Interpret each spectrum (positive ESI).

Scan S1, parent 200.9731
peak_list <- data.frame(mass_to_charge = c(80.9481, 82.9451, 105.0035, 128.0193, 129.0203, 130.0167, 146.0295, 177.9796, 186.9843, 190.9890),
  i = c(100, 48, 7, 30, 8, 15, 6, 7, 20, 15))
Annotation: Likely inorganic or metal-containing ion. This scan alone may not settle the call. Retention time: 0.6 min.

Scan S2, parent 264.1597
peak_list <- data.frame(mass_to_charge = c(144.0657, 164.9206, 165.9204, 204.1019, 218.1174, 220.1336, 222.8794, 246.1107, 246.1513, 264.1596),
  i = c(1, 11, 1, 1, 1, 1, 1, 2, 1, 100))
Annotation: Tentative composition C15H22NO3+. The call may need more than this one scan. Retention time: 0.7 min.

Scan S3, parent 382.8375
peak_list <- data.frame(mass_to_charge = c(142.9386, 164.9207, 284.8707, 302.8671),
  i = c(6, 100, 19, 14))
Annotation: Likely inorganic or metal-containing ion. Retention time: 0.8 min.

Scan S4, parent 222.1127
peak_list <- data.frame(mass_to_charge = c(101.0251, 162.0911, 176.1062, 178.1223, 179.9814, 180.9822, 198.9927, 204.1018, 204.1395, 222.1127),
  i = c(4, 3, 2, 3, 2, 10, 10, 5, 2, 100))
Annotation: Tentative composition C12H16NO3+. This scan alone may not settle the call. Retention time: 0.7 min.

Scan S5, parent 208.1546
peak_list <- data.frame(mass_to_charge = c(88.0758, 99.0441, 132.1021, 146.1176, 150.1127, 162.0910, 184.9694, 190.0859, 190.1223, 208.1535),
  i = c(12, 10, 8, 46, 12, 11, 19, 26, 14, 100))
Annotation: Tentative composition C9H22NO4+. Retention time: 0.9 min.

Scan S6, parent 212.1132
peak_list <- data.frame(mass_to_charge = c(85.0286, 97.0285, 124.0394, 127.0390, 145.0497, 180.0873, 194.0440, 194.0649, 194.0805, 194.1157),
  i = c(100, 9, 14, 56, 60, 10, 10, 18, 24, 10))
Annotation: Tentatively Methyl beta-galactoside, COC1OC(CO)C(O)C(O)C1O or a related isomer (C7H14O6, [M+NH4]+). Retention time: 0.9 min.
Assigned peaks: 85.0286 C4H5O2+; 97.0285 C5H5O2+; 127.0390 C6H7O3+ loss of CH11NO3; 145.0497 C6H9O4+ loss of CH9NO2; 180.0873 C6H14NO5+ loss of CH4O
Possible structures for C7H14O6 [M+NH4]+ (probability): Methyl beta-galactoside, COC1OC(CO)C(O)C(O)C1O 18%; something else 82%

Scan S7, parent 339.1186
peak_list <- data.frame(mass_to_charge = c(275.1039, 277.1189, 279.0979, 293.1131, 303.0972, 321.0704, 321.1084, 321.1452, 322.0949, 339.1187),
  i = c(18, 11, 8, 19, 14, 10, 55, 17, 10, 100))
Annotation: Ion C15H19N2O7+, likely [M+H]+ of C15H18N2O7; structure open. Retention time: 1.2 min.
Assigned peaks: 277.1189 C14H17N2O4+ loss of CH2O3; 279.0979 C13H15N2O5+ loss of C2H4O2; 293.1131 C14H17N2O5+ loss of CH2O2; 303.0972 C15H15N2O5+ loss of 2 H2O; 321.1084 C15H17N2O6+ loss of H2O; 339.1187 C15H19N2O7+ precursor

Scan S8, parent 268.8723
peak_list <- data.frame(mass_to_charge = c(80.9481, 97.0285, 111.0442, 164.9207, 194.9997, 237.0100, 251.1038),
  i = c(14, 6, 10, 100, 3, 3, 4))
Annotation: Likely inorganic or metal-containing ion. Retention time: 0.7 min.

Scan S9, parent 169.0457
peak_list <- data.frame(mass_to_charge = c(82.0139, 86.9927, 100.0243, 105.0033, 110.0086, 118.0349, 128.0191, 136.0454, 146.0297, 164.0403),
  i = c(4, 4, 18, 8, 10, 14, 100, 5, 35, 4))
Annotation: Probably not a sample metabolite as such: magnesium adduct ion, MgC5H9N2O3+. Retention time: 0.6 min.

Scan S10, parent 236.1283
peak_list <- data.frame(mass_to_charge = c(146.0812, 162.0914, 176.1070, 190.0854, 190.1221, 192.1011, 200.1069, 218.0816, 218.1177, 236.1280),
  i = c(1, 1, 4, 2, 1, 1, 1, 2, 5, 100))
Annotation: Ion C13H18NO3+, likely [M+H]+ of C13H17NO3; structure open. Retention time: 1.1 min.
Assigned peaks: 146.0812 C6H12NO3+ loss of C7H6; 162.0914 C10H12NO+ loss of C3H6O2; 176.1070 C11H14NO+ loss of C2H4O2; 190.0854 C11H12NO2+ loss of C2H6O; 190.1221 C12H16NO+ loss of CH2O2; 192.1011 C11H14NO2+ loss of C2H4O; 200.1069 C13H14NO+ loss of 2 H2O; 218.1177 C13H16NO2+ loss of H2O; 236.1280 C13H18NO3+ precursor
Possible structures for C13H17NO3 [M+H]+ (probability): Virosine B, O=C1C=C2CC3C(O)CC2(O1)C1CCCCN31 17%; O=C1C=C2CC(O)C3CC2(O1)C1CCCCN31 4%; O=C1C=C2C(O)CC3CC2(O1)C1CCCCN31 3%; something else 76%

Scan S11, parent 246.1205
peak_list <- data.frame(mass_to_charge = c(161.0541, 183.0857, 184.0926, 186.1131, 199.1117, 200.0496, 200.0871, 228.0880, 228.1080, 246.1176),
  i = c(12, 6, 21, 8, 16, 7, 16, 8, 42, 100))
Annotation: Unassigned. Retention time: 1.0 min.

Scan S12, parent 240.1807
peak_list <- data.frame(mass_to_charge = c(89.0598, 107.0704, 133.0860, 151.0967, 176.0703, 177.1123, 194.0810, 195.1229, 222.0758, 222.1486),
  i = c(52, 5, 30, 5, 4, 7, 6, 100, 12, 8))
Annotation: Ion C10H26NO5+, likely [M+NH4]+ of C10H22O5; structure open. This scan alone may not settle the call. Retention time: 1.5 min.
Assigned peaks: 89.0598 C4H9O2+; 107.0704 C4H11O3+; 151.0967 C6H15O4+ loss of C4H11NO; 177.1123 C8H17O4+ loss of C2H9NO; 195.1229 C8H19O5+ loss of C2H7N

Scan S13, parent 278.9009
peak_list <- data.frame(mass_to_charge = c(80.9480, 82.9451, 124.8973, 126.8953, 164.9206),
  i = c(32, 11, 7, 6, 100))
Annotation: Likely inorganic or metal-containing ion. Retention time: 0.6 min.

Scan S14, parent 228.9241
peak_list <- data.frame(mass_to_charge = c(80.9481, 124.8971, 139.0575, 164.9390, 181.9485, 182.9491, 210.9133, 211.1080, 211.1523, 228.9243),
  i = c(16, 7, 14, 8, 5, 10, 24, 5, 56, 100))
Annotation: Likely inorganic or metal-containing ion. This scan alone may not settle the call. Retention time: 0.6 min.

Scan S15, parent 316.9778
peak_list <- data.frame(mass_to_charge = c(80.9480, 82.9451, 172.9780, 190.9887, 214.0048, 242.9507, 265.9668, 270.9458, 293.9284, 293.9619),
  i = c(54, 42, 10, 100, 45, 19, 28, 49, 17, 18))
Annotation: Likely inorganic or metal-containing ion. Retention time: 0.6 min.

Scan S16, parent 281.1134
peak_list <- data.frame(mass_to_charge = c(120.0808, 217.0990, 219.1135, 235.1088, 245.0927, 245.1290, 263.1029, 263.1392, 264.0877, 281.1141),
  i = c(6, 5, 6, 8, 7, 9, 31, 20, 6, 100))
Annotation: Ion C13H17N2O5+, likely [M+H]+ of C13H16N2O5; structure open. This scan alone may not settle the call. Retention time: 1.3 min.
Assigned peaks: 120.0808 C8H10N+; 219.1135 C12H15N2O2+ loss of CH2O3; 235.1088 C12H15N2O3+ loss of CH2O2; 245.0927 C13H13N2O3+ loss of 2 H2O; 263.1029 C13H15N2O4+ loss of H2O; 264.0877 C13H14NO5+ loss of NH3; 281.1141 C13H17N2O5+ precursor

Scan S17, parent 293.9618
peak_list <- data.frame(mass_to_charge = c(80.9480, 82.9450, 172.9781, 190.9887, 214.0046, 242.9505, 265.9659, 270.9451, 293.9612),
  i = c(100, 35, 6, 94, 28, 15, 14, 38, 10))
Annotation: Likely inorganic or metal-containing ion. Retention time: 0.6 min.

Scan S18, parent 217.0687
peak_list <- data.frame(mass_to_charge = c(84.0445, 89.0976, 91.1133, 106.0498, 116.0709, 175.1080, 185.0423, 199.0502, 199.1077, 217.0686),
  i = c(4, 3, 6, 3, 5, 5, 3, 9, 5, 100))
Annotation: Precursor loses CH4O to 185.0423. Small ions: 106.0498 C3H8NO3+, 84.0445 C4H6NO+. Retention time: 0.9 min.

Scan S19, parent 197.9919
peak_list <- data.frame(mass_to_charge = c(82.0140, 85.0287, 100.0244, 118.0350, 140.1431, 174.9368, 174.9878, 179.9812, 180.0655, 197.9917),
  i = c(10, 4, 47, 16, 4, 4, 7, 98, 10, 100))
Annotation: Precursor loses H2O to 179.9812, SO3 to 118.0350. Retention time: 0.8 min.

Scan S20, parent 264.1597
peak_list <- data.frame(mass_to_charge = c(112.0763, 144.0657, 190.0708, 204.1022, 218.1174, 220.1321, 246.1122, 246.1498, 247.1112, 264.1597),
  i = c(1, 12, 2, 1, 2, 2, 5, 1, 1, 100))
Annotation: Tentative composition C15H22NO3+. Retention time: 1.4 min.
Assigned peaks: 112.0763 C6H10NO+; 144.0657 C6H10NO3+; 204.1022 C12H14NO2+ loss of C3H8O; 218.1174 C13H16NO2+ loss of C2H6O; 246.1498 C15H20NO2+ loss of H2O; 264.1597 C15H22NO3+ precursor

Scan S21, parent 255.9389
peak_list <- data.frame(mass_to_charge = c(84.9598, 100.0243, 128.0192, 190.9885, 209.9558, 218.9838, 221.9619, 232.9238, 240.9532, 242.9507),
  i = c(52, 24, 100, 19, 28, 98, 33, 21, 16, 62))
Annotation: Likely inorganic or metal-containing ion. Retention time: 0.6 min.

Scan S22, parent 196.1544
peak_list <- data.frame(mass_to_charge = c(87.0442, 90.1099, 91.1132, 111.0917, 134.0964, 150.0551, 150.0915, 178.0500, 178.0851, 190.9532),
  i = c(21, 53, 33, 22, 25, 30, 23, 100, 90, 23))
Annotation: Small ions: 111.0917 C6H11N2+. Retention time: 1.0 min.

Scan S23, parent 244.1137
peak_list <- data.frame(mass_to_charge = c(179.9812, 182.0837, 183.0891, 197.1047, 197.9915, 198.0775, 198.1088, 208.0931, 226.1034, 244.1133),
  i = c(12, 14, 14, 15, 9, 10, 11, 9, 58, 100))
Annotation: Precursor loses H2O to 226.1034, 2 H2O to 208.0931, CH2O2 to 198.1088. Retention time: 0.9 min.

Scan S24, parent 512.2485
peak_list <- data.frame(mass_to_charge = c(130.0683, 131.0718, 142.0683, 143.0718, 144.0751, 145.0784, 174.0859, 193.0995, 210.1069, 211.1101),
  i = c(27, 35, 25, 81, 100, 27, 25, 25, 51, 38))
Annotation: No confident match or formula. Retention time: 1.0 min.

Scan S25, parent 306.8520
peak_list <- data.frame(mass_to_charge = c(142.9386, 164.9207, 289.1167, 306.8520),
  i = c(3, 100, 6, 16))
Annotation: Likely inorganic or metal-containing ion. Retention time: 0.7 min.

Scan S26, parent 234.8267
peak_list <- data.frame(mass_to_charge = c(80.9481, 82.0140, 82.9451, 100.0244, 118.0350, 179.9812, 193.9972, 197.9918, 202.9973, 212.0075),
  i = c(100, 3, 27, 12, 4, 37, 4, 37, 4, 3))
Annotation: Likely inorganic or metal-containing ion. This scan alone may not settle the call. Retention time: 0.7 min.

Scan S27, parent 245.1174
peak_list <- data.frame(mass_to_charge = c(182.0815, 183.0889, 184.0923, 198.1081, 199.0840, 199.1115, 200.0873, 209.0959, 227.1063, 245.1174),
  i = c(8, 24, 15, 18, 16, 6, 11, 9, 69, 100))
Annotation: Precursor loses H2O to 227.1063, 2 H2O to 209.0959. Retention time: 0.9 min.

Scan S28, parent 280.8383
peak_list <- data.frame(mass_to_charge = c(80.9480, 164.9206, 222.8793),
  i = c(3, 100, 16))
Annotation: Likely inorganic or metal-containing ion. Retention time: 0.7 min.

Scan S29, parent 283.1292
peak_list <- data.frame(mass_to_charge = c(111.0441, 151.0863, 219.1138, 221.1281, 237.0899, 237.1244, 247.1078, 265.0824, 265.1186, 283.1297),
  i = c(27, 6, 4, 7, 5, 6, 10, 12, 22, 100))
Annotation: Tentative composition C13H19N2O5+. Retention time: 1.2 min.
Assigned peaks: 111.0441 C6H7O2+; 151.0863 C8H11N2O+; 219.1138 C12H15N2O2+ loss of CH2O2 + H2O; 221.1281 C12H17N2O2+ loss of CH2O3; 237.1244 C12H17N2O3+ loss of CH2O2; 247.1078 C13H15N2O3+ loss of 2 H2O; 265.1186 C13H17N2O4+ loss of H2O; 283.1297 C13H19N2O5+ precursor

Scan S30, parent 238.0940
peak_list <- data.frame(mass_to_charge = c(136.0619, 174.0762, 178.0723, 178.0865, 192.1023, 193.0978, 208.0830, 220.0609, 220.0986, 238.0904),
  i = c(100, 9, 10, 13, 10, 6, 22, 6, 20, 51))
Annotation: Tentative composition C9H12N5O3+. Retention time: 0.9 min.
Assigned peaks: 136.0619 C5H6N5+; 178.0723 C7H8N5O+ loss of C2H4O2; 208.0830 C8H10N5O2+ loss of CH2O

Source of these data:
Source given for the study: environmental samples
MS platform: Q Exactive
Setting: dark incubation experiment
Material: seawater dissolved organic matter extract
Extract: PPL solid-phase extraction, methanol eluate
Time: initial
Data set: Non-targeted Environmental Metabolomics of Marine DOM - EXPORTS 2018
